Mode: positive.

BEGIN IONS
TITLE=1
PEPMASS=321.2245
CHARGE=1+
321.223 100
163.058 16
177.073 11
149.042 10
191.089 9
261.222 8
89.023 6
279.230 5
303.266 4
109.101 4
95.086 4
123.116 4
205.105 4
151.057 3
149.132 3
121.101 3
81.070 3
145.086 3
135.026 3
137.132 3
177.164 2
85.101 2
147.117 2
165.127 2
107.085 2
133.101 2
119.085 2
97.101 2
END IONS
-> Tentative formulas, best first: C20H33OS+, score 0.82. Under C20H33OS+: fragment formulas: 261.222 C18H29O+, 191.089 C12H15S+, 177.073 C11H13S+, 163.058 C10H11S+, 149.042 C9H9S+, 109.101 C8H13+. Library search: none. Retention 11.1 min.

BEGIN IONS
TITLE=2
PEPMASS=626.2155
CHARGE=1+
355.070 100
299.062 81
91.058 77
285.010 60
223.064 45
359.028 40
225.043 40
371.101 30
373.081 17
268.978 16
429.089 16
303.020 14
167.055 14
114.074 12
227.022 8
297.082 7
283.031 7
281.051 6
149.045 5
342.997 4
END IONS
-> Likely siloxane background ion. Estimated probability 0.95. Retention 11.1 min.

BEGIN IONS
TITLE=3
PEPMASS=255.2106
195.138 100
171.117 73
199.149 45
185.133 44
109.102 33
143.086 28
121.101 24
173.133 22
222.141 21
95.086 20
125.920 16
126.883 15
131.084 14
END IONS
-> Precursor loses C4H8 to 199.149. By mass alone: 173.133 C13H17+, 171.117 C13H15+, 143.086 C11H11+, 121.101 C9H13+, 109.102 C8H13+. Formula: undetermined. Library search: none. Retention 11.1 min.

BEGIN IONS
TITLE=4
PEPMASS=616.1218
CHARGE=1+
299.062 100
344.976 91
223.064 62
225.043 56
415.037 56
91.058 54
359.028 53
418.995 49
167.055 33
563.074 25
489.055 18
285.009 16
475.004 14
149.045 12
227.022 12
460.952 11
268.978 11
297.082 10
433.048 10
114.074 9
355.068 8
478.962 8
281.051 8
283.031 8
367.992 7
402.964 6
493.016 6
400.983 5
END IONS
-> Likely siloxane background ion. Estimated probability 0.95. Retention 11.1 min.

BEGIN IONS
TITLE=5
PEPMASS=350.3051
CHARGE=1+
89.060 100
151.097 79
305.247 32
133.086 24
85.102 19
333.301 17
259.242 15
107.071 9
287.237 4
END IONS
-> Precursor loses C2H7N to 305.247, C3H9NO2 to 259.242. Tentative composition C22H40NO2+. This spectrum alone may not be enough to confirm it. Estimated probability 0.63. Retention 11.1 min.

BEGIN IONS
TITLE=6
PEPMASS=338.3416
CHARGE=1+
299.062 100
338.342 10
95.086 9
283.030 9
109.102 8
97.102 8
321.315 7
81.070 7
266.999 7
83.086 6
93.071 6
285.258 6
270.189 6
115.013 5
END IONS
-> Assigned ions: 109.102 C8H13+, 95.086 C7H11+. Tentative composition C22H44NO+. Some main peaks are unassigned, so the spectrum may be mixed. Retention 11.2 min.

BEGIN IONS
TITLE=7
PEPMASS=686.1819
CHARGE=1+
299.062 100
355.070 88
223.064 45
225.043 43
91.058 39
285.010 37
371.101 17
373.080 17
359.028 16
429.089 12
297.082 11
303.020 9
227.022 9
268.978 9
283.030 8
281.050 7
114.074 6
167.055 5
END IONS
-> Likely siloxane background ion. Estimated probability 0.95. Retention 11.2 min.

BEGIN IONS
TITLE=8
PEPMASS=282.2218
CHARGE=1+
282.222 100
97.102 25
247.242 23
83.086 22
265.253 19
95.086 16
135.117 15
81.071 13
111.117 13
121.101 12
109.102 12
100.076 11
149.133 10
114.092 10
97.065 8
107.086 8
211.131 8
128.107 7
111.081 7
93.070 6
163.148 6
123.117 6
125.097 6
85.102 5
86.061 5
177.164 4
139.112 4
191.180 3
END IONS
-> Ion formula C20H28N+; adduct and structure open. This scan alone may not settle the call. Estimated probability 0.95. Retention 11.2 min.

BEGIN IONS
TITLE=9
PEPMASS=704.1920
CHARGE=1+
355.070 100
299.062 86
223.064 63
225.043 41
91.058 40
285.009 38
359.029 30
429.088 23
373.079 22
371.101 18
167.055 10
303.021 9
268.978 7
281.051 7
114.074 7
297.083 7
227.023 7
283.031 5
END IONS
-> Likely siloxane background ion. Estimated probability 0.95. Retention 11.3 min.

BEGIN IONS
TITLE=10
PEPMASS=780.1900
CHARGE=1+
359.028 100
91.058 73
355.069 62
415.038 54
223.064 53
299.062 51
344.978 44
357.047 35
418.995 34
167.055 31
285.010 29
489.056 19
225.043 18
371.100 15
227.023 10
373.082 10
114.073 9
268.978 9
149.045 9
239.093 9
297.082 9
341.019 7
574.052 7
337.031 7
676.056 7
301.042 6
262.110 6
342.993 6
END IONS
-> Likely siloxane background ion. Estimated probability 0.95. Retention 11.3 min.

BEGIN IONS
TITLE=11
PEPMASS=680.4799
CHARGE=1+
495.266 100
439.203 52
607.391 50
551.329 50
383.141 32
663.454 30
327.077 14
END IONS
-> Precursor loses NH3 to 663.454. Assigned ions: 607.391 C38H56O4P+, 551.329 C34H48O4P+, 495.266 C30H40O4P+, 439.203 C26H32O4P+. Likely Tris(2,4-di-tert-butylphenyl)phosphate, CC(C)(C)c1ccc(OP(=O)(Oc2ccc(C(C)(C)C)cc2C(C)(C)C)Oc2ccc(C(C)(C)C)cc2C(C)(C)C)c(C(C)(C)C)c1 (C42H63O4P, [M+NH4]+). Estimated probability 0.84. Retention 11.3 min.
Chance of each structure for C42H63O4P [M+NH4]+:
- Tris(2,4-di-tert-butylphenyl)phosphate, CC(C)(C)c1ccc(OP(=O)(Oc2ccc(C(C)(C)C)cc2C(C)(C)C)Oc2ccc(C(C)(C)C)cc2C(C)(C)C)c(C(C)(C)C)c1, p=84%
- not listed, p=16%

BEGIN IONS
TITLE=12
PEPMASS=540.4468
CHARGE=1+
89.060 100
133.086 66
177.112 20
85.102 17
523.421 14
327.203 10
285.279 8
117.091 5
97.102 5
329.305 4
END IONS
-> Precursor loses NH3 to 523.421. Main product ions: 523.421 C28H59O8+, 327.203 C14H31O8+, 285.279 C18H37O2+, 117.091 C6H13O2+, 97.102 C7H13+, 85.102 C6H13+. Tentatively CCCCCCCCCCCCCCOCCOCCOCCOCCOCCOCCOCCO or a related isomer (C28H58O8, [M+NH4]+). Estimated probability 0.52. Retention 11.3 min.
Chance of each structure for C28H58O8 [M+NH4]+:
- CCCCCCCCCCCCCCOCCOCCOCCOCCOCCOCCOCCO, p=52%
- not listed, p=48%

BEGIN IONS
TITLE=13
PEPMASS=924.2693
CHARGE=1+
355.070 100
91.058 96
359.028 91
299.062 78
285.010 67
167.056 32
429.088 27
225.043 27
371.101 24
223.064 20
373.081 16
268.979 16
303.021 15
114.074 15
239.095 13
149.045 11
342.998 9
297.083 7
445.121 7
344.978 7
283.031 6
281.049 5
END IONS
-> Likely siloxane background ion. Estimated probability 0.95. Retention 11.3 min.

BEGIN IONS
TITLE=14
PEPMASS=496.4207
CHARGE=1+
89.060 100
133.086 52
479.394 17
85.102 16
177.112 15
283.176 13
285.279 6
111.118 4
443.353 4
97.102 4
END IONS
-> Fragment formulas: 479.394 C26H55O7+, 283.176 C12H27O7+, 111.118 C8H15+, 97.102 C7H13+, 85.102 C6H13+. Tentatively 3,6,9,12,15,18-Hexaoxadotriacontan-1-ol, CCCCCCCCCCCCCCOCCOCCOCCOCCOCCOCCO or a related isomer (C26H54O7, [M+NH4]+). Estimated probability 0.59. Retention 11.3 min.
Chance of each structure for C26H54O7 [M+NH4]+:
- 3,6,9,12,15,18-Hexaoxadotriacontan-1-ol, CCCCCCCCCCCCCCOCCOCCOCCOCCOCCOCCO, p=59%
- not listed, p=41%

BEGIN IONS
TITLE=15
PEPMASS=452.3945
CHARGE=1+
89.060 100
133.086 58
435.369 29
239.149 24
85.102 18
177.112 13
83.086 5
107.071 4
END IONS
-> Precursor loses NH3 to 435.369. Fragment formulas: 435.369 C24H51O6+, 239.149 C10H23O6+, 107.071 C4H11O3+, 85.102 C6H13+, 83.086 C6H11+. Tentatively CCCCCCCCCCCCCCOCCOCCOCCOCCOCCO or a related isomer (C24H50O6, [M+NH4]+). Estimated probability 0.54. Retention 11.3 min.
Chance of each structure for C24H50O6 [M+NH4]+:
- CCCCCCCCCCCCCCOCCOCCOCCOCCOCCO, p=54%
- not listed, p=46%

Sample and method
Source given for the study: environmental samples
MS platform: Q Exactive
Preparation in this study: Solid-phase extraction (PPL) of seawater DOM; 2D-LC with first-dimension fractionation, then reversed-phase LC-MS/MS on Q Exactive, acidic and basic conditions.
Study design: Marine dissolved organic matter from surface seawater at a pier was analysed by two-dimensional LC-MS/MS. Fractions from the first-dimension separation and pooled samples were measured, with blanks for background.
Material: seawater dissolved organic matter
Setting: surface seawater, pier
Method: acidic mobile phase
Title: 2D-DOM I
